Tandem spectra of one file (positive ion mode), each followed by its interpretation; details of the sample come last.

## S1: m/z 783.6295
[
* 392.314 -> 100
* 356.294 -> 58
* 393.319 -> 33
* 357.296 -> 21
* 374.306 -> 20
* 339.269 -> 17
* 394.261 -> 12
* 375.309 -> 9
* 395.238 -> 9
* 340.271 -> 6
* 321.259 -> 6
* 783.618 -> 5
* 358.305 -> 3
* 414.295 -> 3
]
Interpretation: Tentative composition C48H83N2O6+. Elutes at 17.7 min.
Peak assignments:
339.269 = C24H35O+
356.294 = C24H38NO+
374.306 = C24H40NO2+
392.314 = C24H42NO3+
783.618 = C48H83N2O6+ (precursor)
Ranked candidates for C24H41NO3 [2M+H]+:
CC(CCC(N)=O)C1CCC2C3CCC4CC(O)CCC4(C)C3CC(O)C12C: 0.19
CC(CCC(N)=O)C1CCC2C3C(O)CC4CC(O)CCC4(C)C3CCC12C: 0.04
CC(CCC(N)=O)C1C(O)(O)CC2C3CCC4CCCCC4(C)C3CCC21C: 0.03
not listed: 0.74

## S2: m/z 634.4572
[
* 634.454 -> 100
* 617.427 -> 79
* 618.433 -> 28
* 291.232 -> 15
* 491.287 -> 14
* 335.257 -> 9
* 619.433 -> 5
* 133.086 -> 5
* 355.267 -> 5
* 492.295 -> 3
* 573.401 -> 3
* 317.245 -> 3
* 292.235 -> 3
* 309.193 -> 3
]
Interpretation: [M+NH4]+ of C33H60O10; best candidate, uncertain: Nonoxynol-9, CCCCCCCCCc1ccc(OCCOCCOCCOCCOCCOCCOCCOCCOCCO)cc1. Elutes at 25.5 min.
Peak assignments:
133.086 = C6H13O3+
291.232 = C19H31O2+
335.257 = C21H35O3+
491.287 = C24H43O10+
617.427 = C33H61O10+ (loss of NH3)
634.454 = C33H64NO10+ (precursor)
Ranked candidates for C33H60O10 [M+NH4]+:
Nonoxynol-9, CCCCCCCCCc1ccc(OCCOCCOCCOCCOCCOCCOCCOCCOCCO)cc1: 0.52
CCC(C)CCC(CC)c1ccc(OCCOCCOCCOCCOCCOCCOCCOCCOCCO)cc1: 0.08
CCC(C)CC(C)(CC)c1ccc(OCCOCCOCCOCCOCCOCCOCCOCCOCCO)cc1: 0.07
CCCCCCC(C)(C)c1ccc(OCCOCCOCCOCCOCCOCCOCCOCCOCCO)cc1: 0.03
not listed: 0.30

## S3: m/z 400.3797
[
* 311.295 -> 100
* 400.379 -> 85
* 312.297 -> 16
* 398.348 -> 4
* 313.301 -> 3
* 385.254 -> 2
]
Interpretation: [M]+ of C24H50NO3; a weak lead is 2-hydroxyethyl-dimethyl-(2-octadecanoyloxyethyl)azanium, CCCCCCCCCCCCCCCCCC(=O)OCC[N+](C)(C)CCO or something close to it. Elutes at 23.0 min.
Peak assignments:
311.295 = C20H39O2+ (loss of C4H11NO)
400.379 = C24H50NO3+ (precursor)
Ranked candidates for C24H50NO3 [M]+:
2-hydroxyethyl-dimethyl-(2-octadecanoyloxyethyl)azanium, CCCCCCCCCCCCCCCCCC(=O)OCC[N+](C)(C)CCO: 0.58
not listed: 0.42

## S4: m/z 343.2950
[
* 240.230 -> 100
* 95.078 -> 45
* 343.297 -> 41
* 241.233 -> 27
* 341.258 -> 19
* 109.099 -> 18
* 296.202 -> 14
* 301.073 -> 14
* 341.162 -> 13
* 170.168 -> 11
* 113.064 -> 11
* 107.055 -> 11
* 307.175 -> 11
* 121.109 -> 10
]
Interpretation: Tentative composition C19H39N2O3+. Elutes at 16.0 min.

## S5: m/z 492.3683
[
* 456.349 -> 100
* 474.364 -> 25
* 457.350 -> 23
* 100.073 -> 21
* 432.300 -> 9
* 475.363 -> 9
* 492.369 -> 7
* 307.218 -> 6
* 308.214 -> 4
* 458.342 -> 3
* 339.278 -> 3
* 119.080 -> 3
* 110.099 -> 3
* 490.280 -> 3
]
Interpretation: Ion C29H50NO5+, likely [M+H]+ of C29H49NO5; structure open. Likely class: Steroids and steroid derivatives. Elutes at 18.1 min.
Peak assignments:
456.349 = C29H46NO3+ (loss of 2 H2O)
492.369 = C29H50NO5+ (precursor)
Ranked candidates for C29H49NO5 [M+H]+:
CC(CCC(=O)NCCCCC(=O)O)C1CCC2C3CC(O)C4CC(O)CCC4(C)C3CCC12C (in silico): 0.06
Val-UDCA, CC(C)C(NC(=O)CCC(C)C1CCC2C3C(O)CC4CC(O)CCC4(C)C3CCC12C)C(=O)O: 0.04
not listed: 0.90

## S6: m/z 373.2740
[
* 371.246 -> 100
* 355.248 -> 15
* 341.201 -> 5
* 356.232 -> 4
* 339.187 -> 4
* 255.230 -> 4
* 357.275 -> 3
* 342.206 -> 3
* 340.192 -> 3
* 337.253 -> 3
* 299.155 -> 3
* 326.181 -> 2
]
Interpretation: The ion is C24H37O3+. A better scan would help confirm this. Some main peaks are unassigned, so the spectrum may be mixed. Elutes at 18.3 min.

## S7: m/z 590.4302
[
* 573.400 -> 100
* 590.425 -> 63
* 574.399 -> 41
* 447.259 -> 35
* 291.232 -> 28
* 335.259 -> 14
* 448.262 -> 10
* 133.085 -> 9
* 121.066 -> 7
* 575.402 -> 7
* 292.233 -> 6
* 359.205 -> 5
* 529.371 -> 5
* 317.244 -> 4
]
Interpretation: Tentative composition C31H60NO9+. Elutes at 25.6 min.
Peak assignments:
291.232 = C19H31O2+
317.244 = C21H33O2+
359.205 = C18H31O7+
447.259 = C22H39O9+
529.371 = C29H53O8+ (loss of C2H7NO)
573.400 = C31H57O9+ (loss of NH3)
590.425 = C31H60NO9+ (precursor)
Ranked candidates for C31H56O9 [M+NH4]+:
CCCCCCCCCc1ccc(OCCOCCOCCOCCOCCOCCOCCOCCO)cc1: 0.13
CCCCCCC(C)(C)c1ccc(OCCOCCOCCOCCOCCOCCOCCOCCO)cc1: 0.07
not listed: 0.80

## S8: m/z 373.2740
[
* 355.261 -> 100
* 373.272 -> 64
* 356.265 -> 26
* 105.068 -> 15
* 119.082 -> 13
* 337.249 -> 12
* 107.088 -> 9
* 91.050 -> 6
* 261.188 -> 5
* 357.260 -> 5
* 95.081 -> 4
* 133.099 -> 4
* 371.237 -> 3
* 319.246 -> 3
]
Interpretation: Tentative composition C24H37O3+. A better scan would help confirm this. Elutes at 16.3 min.
Peak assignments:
105.068 = C8H9+
337.249 = C24H33O+ (loss of 2 H2O)
355.261 = C24H35O2+ (loss of H2O)
373.272 = C24H37O3+ (precursor)

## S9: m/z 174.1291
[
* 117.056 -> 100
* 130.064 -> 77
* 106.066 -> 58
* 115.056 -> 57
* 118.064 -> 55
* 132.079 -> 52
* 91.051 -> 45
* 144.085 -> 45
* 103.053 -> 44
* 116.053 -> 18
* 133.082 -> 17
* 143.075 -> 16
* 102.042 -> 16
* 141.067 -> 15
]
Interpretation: The ion is C12H16N+. A better scan would help confirm this. Elutes at 20.3 min.
Peak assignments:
103.053 = C8H7+ (loss of C4H9N)
106.066 = C7H8N+ (loss of C5H8)
118.064 = C8H8N+ (loss of C4H8)
130.064 = C9H8N+ (loss of C3H8)
132.079 = C9H10N+ (loss of C3H6)

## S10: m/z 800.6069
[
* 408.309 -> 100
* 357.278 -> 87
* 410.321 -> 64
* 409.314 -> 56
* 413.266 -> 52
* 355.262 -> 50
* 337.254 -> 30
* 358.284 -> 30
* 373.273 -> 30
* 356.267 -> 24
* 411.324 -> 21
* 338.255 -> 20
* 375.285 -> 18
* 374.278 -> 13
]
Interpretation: Tentative composition C48H82NO8+. Elutes at 20.5 min.
Peak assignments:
338.255 = C16H36NO6+
355.262 = C24H35O2+
357.278 = C24H37O2+
373.273 = C24H37O3+
375.285 = C24H39O3+
408.309 = C24H42NO4+
409.314 = C21H45O7+
410.321 = C24H44NO4+
413.266 = C26H37O4+

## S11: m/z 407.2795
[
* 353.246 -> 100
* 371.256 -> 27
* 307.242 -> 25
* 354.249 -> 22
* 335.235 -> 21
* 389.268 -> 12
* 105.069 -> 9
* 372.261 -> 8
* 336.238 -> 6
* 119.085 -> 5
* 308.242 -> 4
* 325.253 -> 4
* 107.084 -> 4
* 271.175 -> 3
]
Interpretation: [M+H]+ of C24H38O5; best candidate, uncertain: 3-alpha-7-beta-12-keto, CC(CCC(=O)O)C1CCC2C3C(O)CC4CC(O)CCC4(C)C3CC(=O)C12C. Likely class: Steroids and steroid derivatives. Elutes at 15.1 min.
Peak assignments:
105.069 = C8H9+
119.085 = C9H11+
307.242 = C23H31+
325.253 = C23H33O+ (loss of CH6O4)
335.235 = C24H31O+ (loss of H8O4)
353.246 = C24H33O2+ (loss of 3 H2O)
371.256 = C24H35O3+ (loss of 2 H2O)
389.268 = C24H37O4+ (loss of H2O)
Ranked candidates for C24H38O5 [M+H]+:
3-alpha-7-beta-12-keto, CC(CCC(=O)O)C1CCC2C3C(O)CC4CC(O)CCC4(C)C3CC(=O)C12C: 0.63
3alpha,12beta-Dihydroxy-11-oxo-5beta-cholan-24-oic Acid, CC(CCC(=O)O)C1CCC2C3CCC4CC(O)CCC4(C)C3C(=O)C(O)C12C: 0.04
3alpha,9alpha-Dihydroxy-11-oxo-5beta-cholan-24-oic Acid, CC(CCC(=O)O)C1CCC2C3CCC4CC(O)CCC4(C)C3(O)C(=O)CC12C: 0.03
CC(CCC(=O)O)C1CCC2C3C(O)C(=O)C4CC(O)CCC4(C)C3CCC12C: 0.03
not listed: 0.27

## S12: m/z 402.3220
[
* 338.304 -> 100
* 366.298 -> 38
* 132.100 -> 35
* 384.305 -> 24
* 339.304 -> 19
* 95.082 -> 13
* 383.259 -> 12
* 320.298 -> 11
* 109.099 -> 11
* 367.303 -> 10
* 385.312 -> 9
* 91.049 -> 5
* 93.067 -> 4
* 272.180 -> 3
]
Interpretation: Tentative composition C22H44NO5+. Elutes at 19.3 min.
Peak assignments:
109.099 = C8H13+
132.100 = C6H14NO2+
338.304 = C21H40NO2+ (loss of CH2O2 + H2O)
366.298 = C22H40NO3+ (loss of 2 H2O)
384.305 = C22H42NO4+ (loss of H2O)

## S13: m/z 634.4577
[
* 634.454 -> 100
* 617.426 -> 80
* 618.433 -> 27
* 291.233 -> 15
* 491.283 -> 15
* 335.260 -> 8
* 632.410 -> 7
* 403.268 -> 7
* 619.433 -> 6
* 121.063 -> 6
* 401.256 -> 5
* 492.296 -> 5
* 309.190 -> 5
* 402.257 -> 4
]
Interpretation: [M+NH4]+ of C33H60O10; best candidate, uncertain: Nonoxynol-9, CCCCCCCCCc1ccc(OCCOCCOCCOCCOCCOCCOCCOCCOCCO)cc1. Elutes at 25.3 min.
Peak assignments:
121.063 = C8H9O+
291.233 = C19H31O2+
309.190 = C14H29O7+
401.256 = C21H37O7+
403.268 = C21H39O7+
491.283 = C24H43O10+
617.426 = C33H61O10+ (loss of NH3)
634.454 = C33H64NO10+ (precursor)
Ranked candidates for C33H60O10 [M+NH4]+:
Nonoxynol-9, CCCCCCCCCc1ccc(OCCOCCOCCOCCOCCOCCOCCOCCOCCO)cc1: 0.52
CCC(C)CCC(CC)c1ccc(OCCOCCOCCOCCOCCOCCOCCOCCOCCO)cc1: 0.08
CCC(C)CC(C)(CC)c1ccc(OCCOCCOCCOCCOCCOCCOCCOCCOCCO)cc1: 0.07
CCCCCCC(C)(C)c1ccc(OCCOCCOCCOCCOCCOCCOCCOCCOCCO)cc1: 0.03
not listed: 0.30

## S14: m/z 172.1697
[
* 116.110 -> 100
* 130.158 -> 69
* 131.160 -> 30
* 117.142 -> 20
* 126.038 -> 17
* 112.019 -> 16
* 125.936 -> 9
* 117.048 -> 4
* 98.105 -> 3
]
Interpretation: Tentative composition C10H22NO+. A better scan would help confirm this. Some main peaks are unassigned, so the spectrum may be mixed. Elutes at 16.8 min.

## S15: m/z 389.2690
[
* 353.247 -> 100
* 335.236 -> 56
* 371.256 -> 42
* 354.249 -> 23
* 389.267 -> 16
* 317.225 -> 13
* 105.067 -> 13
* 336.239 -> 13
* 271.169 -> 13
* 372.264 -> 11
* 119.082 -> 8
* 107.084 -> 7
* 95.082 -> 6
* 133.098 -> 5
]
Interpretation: Ion C24H37O4+, likely [M+H]+ of C24H36O4; structure open. Elutes at 15.0 min.
Peak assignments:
107.084 = C8H11+
271.169 = C18H23O2+
317.225 = C24H29+ (loss of H8O4)
335.236 = C24H31O+ (loss of 3 H2O)
353.247 = C24H33O2+ (loss of 2 H2O)
371.256 = C24H35O3+ (loss of H2O)
389.267 = C24H37O4+ (precursor)

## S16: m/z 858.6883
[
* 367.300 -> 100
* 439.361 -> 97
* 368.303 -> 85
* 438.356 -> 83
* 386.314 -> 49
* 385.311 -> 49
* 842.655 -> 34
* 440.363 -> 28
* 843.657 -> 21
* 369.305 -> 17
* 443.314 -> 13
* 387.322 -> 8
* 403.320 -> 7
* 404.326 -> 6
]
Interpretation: Ion C52H92NO8+, likely [2M+NH4]+ of C26H44O4; structure open. Likely class: Steroids and steroid derivatives. This ion alone may not settle the call. Elutes at 20.8 min.
Peak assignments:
367.300 = C26H39O+
385.311 = C26H41O2+
387.322 = C26H43O2+
403.320 = C26H43O3+
438.356 = C26H48NO4+
443.314 = C28H43O4+
842.655 = C51H88NO8+ (loss of CH4)

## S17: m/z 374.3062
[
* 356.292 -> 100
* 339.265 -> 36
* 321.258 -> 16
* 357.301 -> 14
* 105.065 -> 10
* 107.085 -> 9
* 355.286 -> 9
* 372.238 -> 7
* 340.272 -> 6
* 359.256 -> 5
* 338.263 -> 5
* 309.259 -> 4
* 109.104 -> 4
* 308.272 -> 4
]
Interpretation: Ion C24H40NO2+, likely [M+H]+ of C24H39NO2; structure open. A better scan would help confirm this. Elutes at 17.6 min.
Peak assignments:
107.085 = C8H11+
309.259 = C23H33+ (loss of CH7NO2)
321.258 = C24H33+ (loss of 2 H2O + NH3)
339.265 = C24H35O+ (loss of H2O + NH3)
356.292 = C24H38NO+ (loss of H2O)
Ranked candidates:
CC(CCC(N)=O)C1CCC2C3CC=C4CC(O)CCC4(C)C3CCC12C as [M+H]+: 0.26
CC(CCC(N)=O)C1CCC2C3CCC4CC(O)CCC4(C)C3CC(O)C12C as [M+H-H2O]+: 0.15
CC(CCC(N)=O)C1CCC2C3=CCC4CC(O)CCC4(C)C3CCC21C as [M+H]+: 0.07
not listed: 0.52

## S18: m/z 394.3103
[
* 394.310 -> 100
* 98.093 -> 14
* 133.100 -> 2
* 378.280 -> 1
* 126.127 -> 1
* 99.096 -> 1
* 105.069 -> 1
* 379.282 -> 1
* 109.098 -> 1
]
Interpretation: The ion is C27H40NO+. Elutes at 14.9 min.

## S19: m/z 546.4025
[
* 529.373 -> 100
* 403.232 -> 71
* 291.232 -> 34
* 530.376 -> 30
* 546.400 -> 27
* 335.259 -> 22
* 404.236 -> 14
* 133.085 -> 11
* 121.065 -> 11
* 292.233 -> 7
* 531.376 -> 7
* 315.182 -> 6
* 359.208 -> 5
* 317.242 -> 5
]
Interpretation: Ion C29H56NO8+, likely [M+NH4]+ of C29H52O8; structure open. Likely class: Benzene and substituted derivatives. Elutes at 25.8 min.
Peak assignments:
121.065 = C8H9O+
291.232 = C19H31O2+
315.182 = C16H27O6+
359.208 = C18H31O7+
403.232 = C20H35O8+
529.373 = C29H53O8+ (loss of NH3)
546.400 = C29H56NO8+ (precursor)
Ranked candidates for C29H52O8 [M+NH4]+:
CCCCCCC(C)(C)c1ccc(OCCOCCOCCOCCOCCOCCOCCO)cc1: 0.08
CCCCCCCCCc1ccc(OCCOCCOCCOCCOCCOCCOCCO)cc1: 0.05
not listed: 0.87

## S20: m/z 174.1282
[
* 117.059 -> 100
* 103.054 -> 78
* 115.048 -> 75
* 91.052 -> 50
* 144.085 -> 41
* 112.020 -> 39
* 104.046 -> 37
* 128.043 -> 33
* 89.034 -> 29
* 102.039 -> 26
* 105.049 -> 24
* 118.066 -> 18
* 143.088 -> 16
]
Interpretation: Ion C12H16N+, likely [M+H]+ of C12H15N; structure open. Some main peaks are unassigned, so the spectrum may be mixed. Elutes at 23.1 min.

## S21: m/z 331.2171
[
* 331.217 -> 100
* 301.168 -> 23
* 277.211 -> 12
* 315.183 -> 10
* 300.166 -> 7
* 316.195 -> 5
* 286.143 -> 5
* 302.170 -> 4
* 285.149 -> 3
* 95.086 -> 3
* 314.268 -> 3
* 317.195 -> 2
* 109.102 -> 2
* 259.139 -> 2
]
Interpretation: Ion C23H27N2+, likely [M+H]+ of C23H26N2; structure open. Elutes at 15.3 min.
Peak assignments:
95.086 = C7H11+
109.102 = C8H13+
301.168 = C21H21N2+ (loss of C2H6)
315.183 = C22H23N2+ (loss of CH4)
331.217 = C23H27N2+ (precursor)
Ranked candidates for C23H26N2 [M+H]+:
Leucomalachite green, CN(C)c1ccc(C(c2ccccc2)c2ccc(N(C)C)cc2)cc1: 0.19
not listed: 0.81

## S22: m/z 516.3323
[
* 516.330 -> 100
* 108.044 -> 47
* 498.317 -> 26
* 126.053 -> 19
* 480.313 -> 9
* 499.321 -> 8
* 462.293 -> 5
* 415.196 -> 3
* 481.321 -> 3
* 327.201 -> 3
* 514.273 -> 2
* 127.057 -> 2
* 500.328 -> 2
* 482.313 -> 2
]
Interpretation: Tentative composition C30H46NO6+. Elutes at 17.2 min.
Peak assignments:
108.044 = C6H6NO+
126.053 = C6H8NO2+
462.293 = C30H40NO3+ (loss of 3 H2O)
480.313 = C30H42NO4+ (loss of 2 H2O)
498.317 = C30H44NO5+ (loss of H2O)
516.330 = C30H46NO6+ (precursor)

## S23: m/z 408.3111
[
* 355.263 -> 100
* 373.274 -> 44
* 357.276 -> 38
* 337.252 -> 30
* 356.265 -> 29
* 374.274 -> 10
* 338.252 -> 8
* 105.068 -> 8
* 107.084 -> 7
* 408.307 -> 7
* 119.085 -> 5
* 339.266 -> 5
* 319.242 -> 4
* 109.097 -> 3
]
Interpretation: Ion C24H42NO4+, likely [M+NH4]+ of C24H38O4; structure open. Likely class: Steroids and steroid derivatives. Elutes at 20.6 min.
Peak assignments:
105.068 = C8H9+
107.084 = C8H11+
119.085 = C9H11+
337.252 = C24H33O+ (loss of H9NO3)
355.263 = C24H35O2+ (loss of 2 H2O + NH3)
373.274 = C24H37O3+ (loss of H2O + NH3)
408.307 = C24H42NO4+ (precursor)
Ranked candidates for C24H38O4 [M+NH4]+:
3a,7k-chenodeoxy-cholic-acid, CC(CCC(=O)O)C1CCC2C3C(=O)CC4CC(O)CCC4(C)C3CCC12C: 0.30
12alpha-hydroxy-3-oxo-5beta-cholan-24-oate, CC(CCC(=O)O)C1CCC2C3CCC4CC(=O)CCC4(C)C3CC(O)C12C: 0.17
CC(CCC(=O)O)C1CCC2C3CC(=O)C4CC(O)CCC4(C)C3CCC12C: 0.05
not listed: 0.48

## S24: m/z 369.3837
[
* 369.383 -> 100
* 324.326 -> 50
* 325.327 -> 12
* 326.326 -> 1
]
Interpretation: [M+H]+ of C23H48N2O; probably Stearamidopropyl dimethylamine, CCCCCCCCCCCCCCCCCC(=O)NCCCN(C)C or a near isomer. Likely class: Fatty Acyls. Elutes at 21.8 min.
Peak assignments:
324.326 = C21H42NO+ (loss of C2H7N)
369.383 = C23H49N2O+ (precursor)
Ranked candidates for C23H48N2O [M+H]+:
Stearamidopropyl dimethylamine, CCCCCCCCCCCCCCCCCC(=O)NCCCN(C)C: 0.80
not listed: 0.20

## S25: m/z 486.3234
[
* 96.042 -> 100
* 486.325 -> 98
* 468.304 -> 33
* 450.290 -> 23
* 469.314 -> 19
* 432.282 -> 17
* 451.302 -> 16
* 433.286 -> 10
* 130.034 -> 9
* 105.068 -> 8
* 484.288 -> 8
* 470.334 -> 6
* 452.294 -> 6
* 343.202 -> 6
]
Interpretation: Ion C29H44NO5+, likely [M+H]+ of C29H43NO5; structure open. A better scan would help confirm this. Elutes at 19.2 min.
Peak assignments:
96.042 = C5H6NO+
105.068 = C8H9+
468.304 = C29H42NO4+ (loss of H2O)
Ranked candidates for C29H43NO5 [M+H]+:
CC(CCC(=O)Oc1cccnc1)C1CCC2C3C(O)CC4CC(O)CCC4(C)C3CC(O)C12C (in silico): 0.07
CC(CCC(=O)Oc1cccnc1)C1CCC2C3C(O)C(O)C4CC(O)CCC4(C)C3CCC12C (in silico): 0.06
not listed: 0.87

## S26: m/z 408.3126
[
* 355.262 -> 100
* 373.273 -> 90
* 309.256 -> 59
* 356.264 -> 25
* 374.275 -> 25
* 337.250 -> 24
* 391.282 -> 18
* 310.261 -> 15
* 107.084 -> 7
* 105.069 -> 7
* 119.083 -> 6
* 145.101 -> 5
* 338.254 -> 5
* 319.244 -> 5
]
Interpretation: Ion C24H42NO4+, likely [M+NH4]+ of C24H38O4; structure open. Likely class: Steroids and steroid derivatives. Elutes at 18.7 min.
Peak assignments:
105.069 = C8H9+
107.084 = C8H11+
145.101 = C11H13+
309.256 = C23H33+ (loss of CH9NO4)
319.244 = C24H31+ (loss of H11NO4)
337.250 = C24H33O+ (loss of H9NO3)
355.262 = C24H35O2+ (loss of 2 H2O + NH3)
373.273 = C24H37O3+ (loss of H2O + NH3)
391.282 = C24H39O4+ (loss of NH3)
Ranked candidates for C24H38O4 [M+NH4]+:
3a,7k-chenodeoxy-cholic-acid, CC(CCC(=O)O)C1CCC2C3C(=O)CC4CC(O)CCC4(C)C3CCC12C: 0.30
12alpha-hydroxy-3-oxo-5beta-cholan-24-oate, CC(CCC(=O)O)C1CCC2C3CCC4CC(=O)CCC4(C)C3CC(O)C12C: 0.17
CC(CCC(=O)O)C1CCC2C3CC(=O)C4CC(O)CCC4(C)C3CCC12C: 0.05
not listed: 0.48

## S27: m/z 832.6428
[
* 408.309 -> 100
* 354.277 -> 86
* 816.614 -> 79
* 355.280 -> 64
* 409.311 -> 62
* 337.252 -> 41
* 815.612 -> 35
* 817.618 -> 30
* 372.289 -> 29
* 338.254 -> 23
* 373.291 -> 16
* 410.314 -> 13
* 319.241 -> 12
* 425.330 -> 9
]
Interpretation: Tentative composition C48H86N3O8+. This ion alone may not settle the call. Elutes at 14.4 min.
Peak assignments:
319.241 = C24H31+
337.252 = C24H33O+
355.280 = C21H39O4+
372.289 = C24H38NO2+
815.612 = C48H83N2O8+ (loss of NH3)
816.614 = C47H82N3O8+ (loss of CH4)

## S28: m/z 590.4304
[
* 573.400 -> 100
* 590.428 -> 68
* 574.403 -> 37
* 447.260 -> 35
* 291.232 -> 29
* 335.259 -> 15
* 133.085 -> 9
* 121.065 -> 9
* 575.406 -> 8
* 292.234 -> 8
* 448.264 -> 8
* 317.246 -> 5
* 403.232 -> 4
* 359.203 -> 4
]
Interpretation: Tentative composition C31H60NO9+. Elutes at 25.7 min.
Peak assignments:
121.065 = C8H9O+
291.232 = C19H31O2+
317.246 = C21H33O2+
403.232 = C20H35O8+
447.260 = C22H39O9+
573.400 = C31H57O9+ (loss of NH3)
590.428 = C31H60NO9+ (precursor)
Ranked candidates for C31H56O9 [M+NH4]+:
CCCCCCCCCc1ccc(OCCOCCOCCOCCOCCOCCOCCOCCO)cc1: 0.13
CCCCCCC(C)(C)c1ccc(OCCOCCOCCOCCOCCOCCOCCOCCO)cc1: 0.07
not listed: 0.80

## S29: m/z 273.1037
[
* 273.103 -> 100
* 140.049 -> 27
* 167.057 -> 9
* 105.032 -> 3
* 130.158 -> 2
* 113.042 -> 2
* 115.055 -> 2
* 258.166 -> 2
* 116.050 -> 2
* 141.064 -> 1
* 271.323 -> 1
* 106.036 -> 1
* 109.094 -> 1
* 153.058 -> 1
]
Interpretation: Ion C18H13N2O+, likely [M+H]+ of C18H12N2O; structure open. A better scan would help confirm this. Elutes at 21.9 min.
Peak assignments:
105.032 = C7H5O+
115.055 = C9H7+
116.050 = C8H6N+
140.049 = C10H6N+
273.103 = C18H13N2O+ (precursor)
Ranked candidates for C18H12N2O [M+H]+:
phenyl(9H-pyrido[3,4-b]indol-1-yl)methanone, O=C(c1ccccc1)c1nccc2c1[nH]c1ccccc12: 0.10
not listed: 0.90

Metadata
Sample origin: Bacteria (unidentified marine isolate)
MS platform: micrOTOF-Q II
Preparation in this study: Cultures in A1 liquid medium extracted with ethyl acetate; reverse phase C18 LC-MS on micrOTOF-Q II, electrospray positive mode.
Sample: extract: ethyl acetate; insecticidal activity class: C; material: bacterial culture extract; medium: A1 liquid medium; method: C18 reverse phase, ESI positive, micrOTOF-Q II; setting: cnidarian-associated
Data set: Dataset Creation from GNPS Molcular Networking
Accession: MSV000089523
